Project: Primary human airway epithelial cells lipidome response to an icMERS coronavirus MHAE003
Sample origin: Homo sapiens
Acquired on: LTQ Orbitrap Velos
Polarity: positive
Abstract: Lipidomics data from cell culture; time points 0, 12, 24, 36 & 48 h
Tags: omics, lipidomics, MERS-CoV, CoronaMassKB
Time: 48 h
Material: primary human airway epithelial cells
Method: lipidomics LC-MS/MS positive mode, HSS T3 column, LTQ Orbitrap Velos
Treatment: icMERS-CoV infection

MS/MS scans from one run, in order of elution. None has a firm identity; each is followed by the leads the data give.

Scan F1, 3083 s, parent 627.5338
{"data": [[341.3046,100,"C21H41O3+"],[627.5350,68,"precursor"],[95.0856,60,"C7H11+"],[109.1012,37,"C8H13+"],[93.0699,35,"C7H9+"],[339.2895,33,"C21H39O3+"],[121.1011,30,"C9H13+"],[91.0543,27,"C7H7+"],[119.0856,25,"C9H11+"],[97.1012,25,"C7H13+"],[107.0856,25,"C8H11+"],[133.1011,23,"C10H13+"],[105.0699,22,"C8H9+"],[123.1169,20,"C9H15+"],[135.1169,19,"C10H15+"],[203.1792,17,"C15H23+"],[131.0852,12,"C10H11+"],[111.1168,11,"C8H15+"],[395.3161,11,"C24H43O4+"],[147.1170,10,"C11H15+"],[149.1328,10,"C11H17+"],[137.1326,9,"C10H17+"]]}
Annotation: Ion formula probably C41H71O4+.

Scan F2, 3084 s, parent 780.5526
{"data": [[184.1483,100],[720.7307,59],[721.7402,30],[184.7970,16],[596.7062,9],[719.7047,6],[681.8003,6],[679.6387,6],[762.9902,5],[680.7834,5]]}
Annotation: Ion formula probably C44H79NO8P+. Much of the strong signal is not assigned to this ion.

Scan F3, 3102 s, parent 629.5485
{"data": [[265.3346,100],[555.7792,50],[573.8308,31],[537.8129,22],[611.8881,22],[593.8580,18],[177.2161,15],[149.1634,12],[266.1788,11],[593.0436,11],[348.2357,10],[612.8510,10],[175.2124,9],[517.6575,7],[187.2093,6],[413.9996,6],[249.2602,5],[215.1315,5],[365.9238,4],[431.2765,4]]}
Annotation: The ion is C41H73O4+. This scan alone may not settle the call.

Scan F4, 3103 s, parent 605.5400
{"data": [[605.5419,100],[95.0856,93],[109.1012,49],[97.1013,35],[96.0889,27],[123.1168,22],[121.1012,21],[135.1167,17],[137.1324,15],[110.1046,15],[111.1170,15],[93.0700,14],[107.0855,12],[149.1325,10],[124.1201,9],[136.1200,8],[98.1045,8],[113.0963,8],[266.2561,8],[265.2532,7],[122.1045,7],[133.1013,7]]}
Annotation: Fragments with one fitting formula: 149.1325 C11H17+, 137.1324 C10H17+, 135.1167 C10H15+, 133.1013 C10H13+, 123.1168 C9H15+, 121.1012 C9H13+, 111.1170 C8H15+, 109.1012 C8H13+, 107.0855 C8H11+, 97.1013 C7H13+, 95.0856 C7H11+, 93.0700 C7H9+. Candidate ion formulas, none certain: C39H74O2P+ 0.51; C41H69N2O+ 0.49. Top candidate: [M+H]+ of C39H73O2P. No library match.

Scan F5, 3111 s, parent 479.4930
{"data": [[99.0918,100,"C5H11N2+"],[140.1434,61,"C9H18N+"],[423.1723,32],[123.1169,25,"C9H15+"],[479.4933,18,"precursor"],[367.1097,17],[98.0966,11,"C6H12N+"],[423.3380,9],[155.1542,7,"C9H19N2+"],[406.4047,7,"C27H52NO+ (loss of C4H11N)"],[124.1121,6,"C8H14N+"],[112.0758,5,"C6H10NO+"],[109.1013,5,"C8H13+"],[95.0857,4,"C7H11+"],[340.3575,4,"C22H46NO+"],[169.1335,4],[97.1013,4],[151.1480,4],[184.0733,3],[183.1491,3],[404.4245,3],[111.1169,3]]}
Annotation: Likely formula C31H62N2O ([M+H]+, ion C31H63N2O+). Estimated probability 0.90.
Possible structures for C31H62N2O [M+H]+ (probability): 0.18 CCCCCCCCCCCCCCCCCCCCCC(=O)NC1CC(C)(C)NC(C)(C)C1 (in silico) | 0.82 something else

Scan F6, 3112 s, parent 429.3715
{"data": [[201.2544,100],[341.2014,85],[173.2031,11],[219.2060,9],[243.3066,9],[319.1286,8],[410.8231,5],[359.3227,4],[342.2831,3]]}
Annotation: Reads as siloxane background ion. This scan alone may not settle the call. Estimated probability 0.93.

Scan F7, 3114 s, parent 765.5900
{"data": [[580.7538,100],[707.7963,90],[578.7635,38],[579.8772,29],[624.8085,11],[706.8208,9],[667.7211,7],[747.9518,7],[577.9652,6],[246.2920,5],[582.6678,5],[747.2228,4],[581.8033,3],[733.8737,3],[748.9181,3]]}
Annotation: Ion formula probably C44H82N2O6P+. This scan alone may not settle the call. Much of the strong signal is not assigned to this ion.

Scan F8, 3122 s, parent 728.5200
{"data": [[146.9819,100,"C2H5NaO4P+"],[545.4542,87],[669.4464,74,"C35H67NaO8P+ (loss of C3H9N)"],[728.5204,51,"precursor"],[184.0734,47],[523.4724,46],[441.2379,3]]}
Annotation: Likely formula C38H76NO8P ([M+Na]+, ion C38H76NNaO8P+). Estimated probability 0.89.

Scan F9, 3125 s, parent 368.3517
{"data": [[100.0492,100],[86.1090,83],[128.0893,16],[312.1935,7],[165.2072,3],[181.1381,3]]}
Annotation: The ion is C23H46NO2+. This scan alone may not settle the call. Much of the strong signal is not assigned to this ion.

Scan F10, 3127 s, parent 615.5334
{"data": [[95.0856,100,"C7H11+"],[93.0700,80,"C7H9+"],[109.1012,59,"C8H13+"],[341.3048,55,"C21H41O3+"],[107.0856,55,"C8H11+"],[121.1012,54,"C9H13+"],[91.0544,29,"C7H7+"],[135.1167,27,"C10H15+"],[123.1169,27,"C9H15+"],[97.1012,26,"C7H13+"],[119.0856,19,"C9H11+"],[131.0854,18,"C10H11+"],[105.0699,18,"C8H9+"],[159.1168,16,"C12H15+"],[97.0648,15,"C6H9O+"],[327.2902,11,"C20H39O3+"],[133.1015,10,"C10H13+"],[149.1324,10,"C11H17+"],[145.1011,9,"C11H13+"],[137.1326,8,"C10H17+"],[191.1791,8,"C14H23+"],[173.1321,8,"C13H17+"]]}
Annotation: Ion formula probably C40H71O4+. Class: Glycerolipids. Estimated probability 0.87.

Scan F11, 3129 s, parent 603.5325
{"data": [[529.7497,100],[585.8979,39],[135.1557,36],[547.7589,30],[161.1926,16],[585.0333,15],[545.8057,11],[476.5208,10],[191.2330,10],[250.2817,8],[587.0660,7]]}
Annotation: The ion is C39H71O4+. This scan alone may not settle the call.

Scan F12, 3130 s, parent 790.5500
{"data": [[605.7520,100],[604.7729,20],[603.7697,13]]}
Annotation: The ion is C42H79NO10P+. What was isolated is the M+2 isotope of that ion.

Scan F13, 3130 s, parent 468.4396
{"data": [[368.3522,100,"C23H46NO2+"],[311.2946,38,"C20H39O2+"],[468.4411,30,"precursor"],[328.3210,15,"C20H42NO2+"],[102.0915,9,"C5H12NO+"],[123.1169,6,"C9H15+"]]}
Annotation: [M+H]+ of C29H57NO3; a weak lead is CCCCCCCCCCCCCCCCCC(=O)OCCN1C(C)(C)CC(O)CC1(C)C or something close to it. Estimated probability 0.70.
Possible structures for C29H57NO3 [M+H]+ (probability): 0.70 CCCCCCCCCCCCCCCCCC(=O)OCCN1C(C)(C)CC(O)CC1(C)C | 0.30 something else

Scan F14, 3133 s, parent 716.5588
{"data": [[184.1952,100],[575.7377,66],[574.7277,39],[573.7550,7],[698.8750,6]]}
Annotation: Ion formula probably C40H79NO7P+. This scan alone may not settle the call. Much of the strong signal is not assigned to this ion.

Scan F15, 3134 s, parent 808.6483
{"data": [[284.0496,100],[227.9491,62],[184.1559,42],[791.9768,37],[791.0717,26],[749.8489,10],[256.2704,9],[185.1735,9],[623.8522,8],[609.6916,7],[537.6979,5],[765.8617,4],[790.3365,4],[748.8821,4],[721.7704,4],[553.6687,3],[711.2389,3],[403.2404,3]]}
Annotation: The ion is C44H90NO11+. This scan alone may not settle the call. Much of the strong signal is not assigned to this ion.
